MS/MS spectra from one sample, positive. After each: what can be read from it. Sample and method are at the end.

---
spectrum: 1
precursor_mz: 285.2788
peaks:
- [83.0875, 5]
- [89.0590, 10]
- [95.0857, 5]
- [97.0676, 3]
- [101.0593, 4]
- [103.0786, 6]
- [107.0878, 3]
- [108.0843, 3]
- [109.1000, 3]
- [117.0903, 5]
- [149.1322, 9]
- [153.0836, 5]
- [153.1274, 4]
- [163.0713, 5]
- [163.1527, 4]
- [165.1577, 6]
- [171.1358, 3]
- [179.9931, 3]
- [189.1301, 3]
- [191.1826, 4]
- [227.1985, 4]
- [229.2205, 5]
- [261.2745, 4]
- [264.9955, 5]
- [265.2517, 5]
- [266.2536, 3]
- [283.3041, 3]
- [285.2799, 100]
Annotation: Best ion formula, uncertain: C18H37O2+. Elutes at 281 s.

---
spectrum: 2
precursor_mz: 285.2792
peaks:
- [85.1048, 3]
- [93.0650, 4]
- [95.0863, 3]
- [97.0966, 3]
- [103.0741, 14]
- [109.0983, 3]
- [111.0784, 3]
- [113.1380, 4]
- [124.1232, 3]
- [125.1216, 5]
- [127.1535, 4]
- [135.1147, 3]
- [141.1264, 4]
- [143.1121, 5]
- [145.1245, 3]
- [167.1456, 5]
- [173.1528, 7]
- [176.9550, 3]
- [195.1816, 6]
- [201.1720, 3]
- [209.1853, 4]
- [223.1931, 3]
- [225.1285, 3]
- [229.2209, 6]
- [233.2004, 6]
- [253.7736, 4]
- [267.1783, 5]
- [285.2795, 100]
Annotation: Best ion formula, uncertain: C18H37O2+. Elutes at 279 s.

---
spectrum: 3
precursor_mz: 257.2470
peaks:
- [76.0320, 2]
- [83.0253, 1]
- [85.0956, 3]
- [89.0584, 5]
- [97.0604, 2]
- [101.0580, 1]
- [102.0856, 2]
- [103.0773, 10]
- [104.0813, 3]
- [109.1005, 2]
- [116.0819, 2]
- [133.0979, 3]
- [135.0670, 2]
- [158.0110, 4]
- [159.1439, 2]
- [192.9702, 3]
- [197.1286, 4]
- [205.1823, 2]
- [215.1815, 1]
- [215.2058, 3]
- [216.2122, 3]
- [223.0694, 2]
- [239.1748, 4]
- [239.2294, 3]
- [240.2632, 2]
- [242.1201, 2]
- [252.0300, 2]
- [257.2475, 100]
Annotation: Best ion formula, uncertain: C16H33O2+. This scan alone may not settle the call. Elutes at 300 s.

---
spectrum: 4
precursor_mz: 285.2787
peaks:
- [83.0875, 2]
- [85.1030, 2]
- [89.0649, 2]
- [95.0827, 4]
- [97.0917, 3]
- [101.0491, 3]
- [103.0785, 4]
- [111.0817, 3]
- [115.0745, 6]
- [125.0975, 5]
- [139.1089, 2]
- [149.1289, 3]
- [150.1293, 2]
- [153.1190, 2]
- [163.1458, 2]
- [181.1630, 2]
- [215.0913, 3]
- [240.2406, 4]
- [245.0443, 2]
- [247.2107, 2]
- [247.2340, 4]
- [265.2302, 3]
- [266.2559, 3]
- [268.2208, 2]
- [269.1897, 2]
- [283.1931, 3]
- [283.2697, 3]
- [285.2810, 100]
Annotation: Best ion formula, uncertain: C18H37O2+. Elutes at 283 s.

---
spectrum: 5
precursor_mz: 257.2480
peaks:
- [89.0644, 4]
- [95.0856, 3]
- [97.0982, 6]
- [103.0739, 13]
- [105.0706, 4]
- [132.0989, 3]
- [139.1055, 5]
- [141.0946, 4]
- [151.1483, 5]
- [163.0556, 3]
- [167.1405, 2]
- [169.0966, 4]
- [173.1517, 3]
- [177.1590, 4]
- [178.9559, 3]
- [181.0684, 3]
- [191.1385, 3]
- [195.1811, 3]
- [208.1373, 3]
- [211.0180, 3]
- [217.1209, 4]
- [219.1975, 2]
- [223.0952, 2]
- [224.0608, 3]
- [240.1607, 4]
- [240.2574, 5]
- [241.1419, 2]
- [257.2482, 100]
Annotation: Best ion formula, uncertain: C16H33O2+. Elutes at 275 s.

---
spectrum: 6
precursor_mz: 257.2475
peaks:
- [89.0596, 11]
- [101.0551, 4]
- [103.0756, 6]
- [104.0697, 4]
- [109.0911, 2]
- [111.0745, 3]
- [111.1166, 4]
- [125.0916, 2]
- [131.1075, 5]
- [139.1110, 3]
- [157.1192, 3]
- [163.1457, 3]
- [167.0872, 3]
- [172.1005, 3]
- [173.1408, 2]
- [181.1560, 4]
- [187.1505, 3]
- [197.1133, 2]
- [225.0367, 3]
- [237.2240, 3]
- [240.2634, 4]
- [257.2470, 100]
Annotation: Best ion formula, uncertain: C16H33O2+. Elutes at 274 s.

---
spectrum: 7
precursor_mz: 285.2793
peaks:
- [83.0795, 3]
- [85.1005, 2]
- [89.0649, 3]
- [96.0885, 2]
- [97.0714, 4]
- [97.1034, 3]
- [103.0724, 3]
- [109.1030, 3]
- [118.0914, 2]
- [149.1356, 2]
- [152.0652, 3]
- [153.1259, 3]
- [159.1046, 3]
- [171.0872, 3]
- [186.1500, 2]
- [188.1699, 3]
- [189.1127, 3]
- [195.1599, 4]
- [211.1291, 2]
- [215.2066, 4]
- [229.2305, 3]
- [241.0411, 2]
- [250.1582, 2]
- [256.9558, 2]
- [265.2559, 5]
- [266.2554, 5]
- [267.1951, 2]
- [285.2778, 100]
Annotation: Best ion formula, uncertain: C18H37O2+. This scan alone may not settle the call. Elutes at 277 s.

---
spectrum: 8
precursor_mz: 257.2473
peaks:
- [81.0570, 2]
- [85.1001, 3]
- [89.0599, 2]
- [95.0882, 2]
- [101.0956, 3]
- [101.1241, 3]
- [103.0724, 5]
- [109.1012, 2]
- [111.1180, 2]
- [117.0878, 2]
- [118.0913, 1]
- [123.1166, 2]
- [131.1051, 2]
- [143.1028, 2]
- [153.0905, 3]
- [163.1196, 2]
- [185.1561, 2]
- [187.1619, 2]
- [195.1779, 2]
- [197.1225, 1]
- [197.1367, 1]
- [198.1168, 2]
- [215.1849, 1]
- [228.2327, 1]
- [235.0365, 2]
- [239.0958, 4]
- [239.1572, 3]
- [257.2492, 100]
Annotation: Best ion formula, uncertain: C16H33O2+. Elutes at 298 s.

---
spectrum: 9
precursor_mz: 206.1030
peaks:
- [116.0222, 3]
- [116.0525, 10, "C5H10NS+ loss of C4H10S"]
- [149.1232, 4]
- [161.0218, 3]
- [172.0919, 3]
- [172.1169, 15, "C9H18NS+ loss of H2S"]
- [179.1146, 3]
- [206.1035, 100, "C9H20NS2+ precursor"]
Annotation: Likely formula C9H19NS2 ([M+H]+, ion C9H20NS2+). (p = 0.78). Elutes at 302 s.
Chance of each structure for C9H19NS2 [M+H]+: dibutyldithiocarbamic acid, CCCCN(CCCC)C(=S)S 0.46; bis(2-methylpropyl)carbamodithioic acid, CC(C)CN(CC(C)C)C(=S)S 0.17; something else 0.37

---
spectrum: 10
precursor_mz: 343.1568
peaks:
- [81.0709, 14, "C6H9+"]
- [93.0266, 2]
- [97.0637, 12, "C6H9O+"]
- [102.0538, 12]
- [105.0315, 15, "C7H5O+"]
- [117.0874, 11]
- [134.1042, 14]
- [139.1510, 11]
- [152.0491, 8]
- [163.0761, 100, "C10H11O2+"]
- [164.0844, 5]
- [183.0213, 7]
- [238.1345, 11]
- [260.1694, 10]
- [268.1725, 13]
- [283.2330, 9]
- [301.1370, 9]
- [303.1162, 14]
- [310.1185, 7]
- [314.1846, 8]
- [319.0453, 8]
- [323.2916, 4]
- [325.1485, 9]
- [325.2481, 14]
- [331.2269, 8]
- [332.2207, 9]
- [341.1636, 5]
- [341.2443, 7]
Annotation: [M+H]+ of C20H22O5; a weak lead is Di(propylene glycol) dibenzoate, CC(COCC(C)OC(=O)c1ccccc1)OC(=O)c1ccccc1 or something close to it. This scan alone may not settle the call. (p = 0.69). Elutes at 280 s.
Chance of each structure for C20H22O5 [M+H]+: Di(propylene glycol) dibenzoate, CC(COCC(C)OC(=O)c1ccccc1)OC(=O)c1ccccc1 0.31; 2-(2-benzoyloxypropoxy)propyl benzoate, CC(COC(=O)c1ccccc1)OCC(C)OC(=O)c1ccccc1 0.03; something else 0.66

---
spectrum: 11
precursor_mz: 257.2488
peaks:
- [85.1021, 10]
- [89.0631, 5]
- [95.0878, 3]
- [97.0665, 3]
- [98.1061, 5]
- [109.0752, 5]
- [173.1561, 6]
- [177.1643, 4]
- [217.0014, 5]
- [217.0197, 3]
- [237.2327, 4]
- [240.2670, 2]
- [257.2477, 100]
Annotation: Best ion formula, uncertain: C16H33O2+. This scan alone may not settle the call. Elutes at 292 s.

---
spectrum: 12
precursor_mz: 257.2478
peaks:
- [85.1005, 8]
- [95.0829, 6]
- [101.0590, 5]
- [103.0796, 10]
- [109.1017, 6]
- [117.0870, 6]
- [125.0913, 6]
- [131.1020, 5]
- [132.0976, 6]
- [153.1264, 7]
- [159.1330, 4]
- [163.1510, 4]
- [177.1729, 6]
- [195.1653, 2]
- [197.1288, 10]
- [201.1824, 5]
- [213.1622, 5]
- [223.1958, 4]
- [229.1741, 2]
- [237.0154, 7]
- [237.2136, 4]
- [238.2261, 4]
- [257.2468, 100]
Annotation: Best ion formula, uncertain: C16H33O2+. This scan alone may not settle the call. Elutes at 288 s.

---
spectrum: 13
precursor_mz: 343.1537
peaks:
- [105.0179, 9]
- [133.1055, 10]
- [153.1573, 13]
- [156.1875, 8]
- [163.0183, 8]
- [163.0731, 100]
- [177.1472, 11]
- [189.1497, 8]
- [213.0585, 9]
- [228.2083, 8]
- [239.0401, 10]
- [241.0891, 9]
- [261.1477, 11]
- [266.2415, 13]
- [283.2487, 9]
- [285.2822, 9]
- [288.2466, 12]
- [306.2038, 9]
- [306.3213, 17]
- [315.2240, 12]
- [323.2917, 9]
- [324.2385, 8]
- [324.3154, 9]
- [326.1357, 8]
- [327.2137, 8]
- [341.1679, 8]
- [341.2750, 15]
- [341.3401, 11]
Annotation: Best ion formula, uncertain: C20H23O5+. This scan alone may not settle the call. Some main peaks are unassigned, so the spectrum may be mixed. Elutes at 281 s.

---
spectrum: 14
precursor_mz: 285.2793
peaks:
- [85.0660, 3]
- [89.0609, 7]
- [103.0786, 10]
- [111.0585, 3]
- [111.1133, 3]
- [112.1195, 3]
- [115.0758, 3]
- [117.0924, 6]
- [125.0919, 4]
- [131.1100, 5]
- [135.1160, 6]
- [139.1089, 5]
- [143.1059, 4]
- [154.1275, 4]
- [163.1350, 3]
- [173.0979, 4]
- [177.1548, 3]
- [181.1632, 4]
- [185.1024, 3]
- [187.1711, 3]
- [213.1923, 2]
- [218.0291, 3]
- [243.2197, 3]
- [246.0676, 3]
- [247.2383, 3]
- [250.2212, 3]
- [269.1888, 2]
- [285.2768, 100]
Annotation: Best ion formula, uncertain: C18H37O2+. Elutes at 280 s.

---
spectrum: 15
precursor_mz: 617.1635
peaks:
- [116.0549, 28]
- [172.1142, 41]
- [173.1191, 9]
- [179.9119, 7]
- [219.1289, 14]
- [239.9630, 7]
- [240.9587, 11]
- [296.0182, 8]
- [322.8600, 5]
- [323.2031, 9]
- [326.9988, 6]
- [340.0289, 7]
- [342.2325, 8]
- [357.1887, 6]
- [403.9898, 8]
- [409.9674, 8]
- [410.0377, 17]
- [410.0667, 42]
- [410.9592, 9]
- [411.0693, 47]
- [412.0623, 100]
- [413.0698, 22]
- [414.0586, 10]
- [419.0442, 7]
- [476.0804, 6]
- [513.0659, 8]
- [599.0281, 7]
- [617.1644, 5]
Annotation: No confident formula. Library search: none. Elutes at 276 s.

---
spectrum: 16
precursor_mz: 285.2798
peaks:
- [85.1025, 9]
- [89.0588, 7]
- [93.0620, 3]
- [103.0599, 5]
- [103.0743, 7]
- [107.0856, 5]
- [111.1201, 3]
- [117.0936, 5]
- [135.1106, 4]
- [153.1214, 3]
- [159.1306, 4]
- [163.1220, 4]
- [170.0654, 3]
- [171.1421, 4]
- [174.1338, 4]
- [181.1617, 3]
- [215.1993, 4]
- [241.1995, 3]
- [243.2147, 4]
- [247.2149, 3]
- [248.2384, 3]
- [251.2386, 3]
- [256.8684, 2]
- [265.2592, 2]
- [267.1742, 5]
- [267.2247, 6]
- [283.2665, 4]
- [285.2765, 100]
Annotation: [M+H]+ of C18H36O2; a weak lead is ethyl hexadecanoate, CCCCCCCCCCCCCCCC(=O)OCC or something close to it. Elutes at 302 s.

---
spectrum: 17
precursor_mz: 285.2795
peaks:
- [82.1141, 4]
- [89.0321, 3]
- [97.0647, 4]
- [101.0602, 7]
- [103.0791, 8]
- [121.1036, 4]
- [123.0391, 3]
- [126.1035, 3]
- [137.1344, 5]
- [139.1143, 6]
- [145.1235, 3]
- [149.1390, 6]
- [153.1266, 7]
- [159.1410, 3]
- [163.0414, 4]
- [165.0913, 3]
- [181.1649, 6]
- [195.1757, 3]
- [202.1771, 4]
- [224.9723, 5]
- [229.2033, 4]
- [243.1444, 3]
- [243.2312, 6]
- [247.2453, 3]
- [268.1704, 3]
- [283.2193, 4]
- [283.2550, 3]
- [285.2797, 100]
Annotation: Best ion formula, uncertain: C18H37O2+. This scan alone may not settle the call. Elutes at 296 s.

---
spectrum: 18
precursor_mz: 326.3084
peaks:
- [83.0774, 6]
- [139.1490, 5, "C10H19+"]
- [145.1060, 8]
- [151.1335, 8]
- [167.1258, 5]
- [176.1484, 7]
- [177.1672, 7]
- [179.1765, 5]
- [191.1769, 10]
- [215.1720, 5]
- [227.0655, 5]
- [228.2086, 6]
- [233.1854, 7]
- [246.2323, 7]
- [247.2457, 9]
- [261.1160, 7]
- [265.2402, 6]
- [267.0685, 6]
- [267.2441, 10]
- [267.2726, 28]
- [268.2548, 6]
- [268.2794, 5]
- [279.1815, 5]
- [284.2648, 10]
- [285.2054, 6]
- [285.2772, 100, "C18H37O2+ loss of C2H3N"]
- [286.2836, 27]
- [304.1490, 6]
Annotation: Best ion formula, uncertain: C20H40NO2+. This scan alone may not settle the call. (p = 0.81). Elutes at 299 s.

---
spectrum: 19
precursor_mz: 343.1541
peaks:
- [95.0883, 11]
- [105.0359, 13]
- [106.9772, 12]
- [117.0185, 15, "C4H5O4+"]
- [123.1132, 14]
- [127.0760, 7, "C7H11O2+"]
- [163.0757, 100, "C10H11O2+"]
- [164.0830, 12]
- [191.1592, 5]
- [224.9357, 10]
- [235.0960, 15, "C13H15O4+"]
- [244.1379, 9]
- [251.1181, 8]
- [252.1469, 12]
- [259.1687, 11, "C17H23O2+ loss of C3O3"]
- [283.2321, 6]
- [285.1477, 7, "C18H21O3+ loss of C2H2O2"]
- [285.2547, 15]
- [301.1467, 12]
- [303.9795, 6]
- [314.2022, 9]
- [325.1931, 8]
- [325.2385, 7]
- [341.0747, 12]
- [341.1101, 6]
- [341.2332, 6]
- [341.2470, 6]
- [341.3444, 22]
Annotation: [M+H]+ of C20H22O5; probably Di(propylene glycol) dibenzoate, CC(COCC(C)OC(=O)c1ccccc1)OC(=O)c1ccccc1 or a near isomer. (p = 0.74). Elutes at 282 s.
Chance of each structure for C20H22O5 [M+H]+: Di(propylene glycol) dibenzoate, CC(COCC(C)OC(=O)c1ccccc1)OC(=O)c1ccccc1 0.43; 2-(2-benzoyloxypropoxy)propyl benzoate, CC(COC(=O)c1ccccc1)OCC(C)OC(=O)c1ccccc1 0.03; something else 0.54

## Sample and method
Acquired on: maXis
Study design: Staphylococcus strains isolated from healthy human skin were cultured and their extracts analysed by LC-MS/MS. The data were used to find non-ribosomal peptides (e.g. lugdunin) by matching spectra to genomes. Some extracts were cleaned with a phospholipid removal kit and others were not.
Run type: blank
Dataset: Staphylococcus healthy skin isolates
Repository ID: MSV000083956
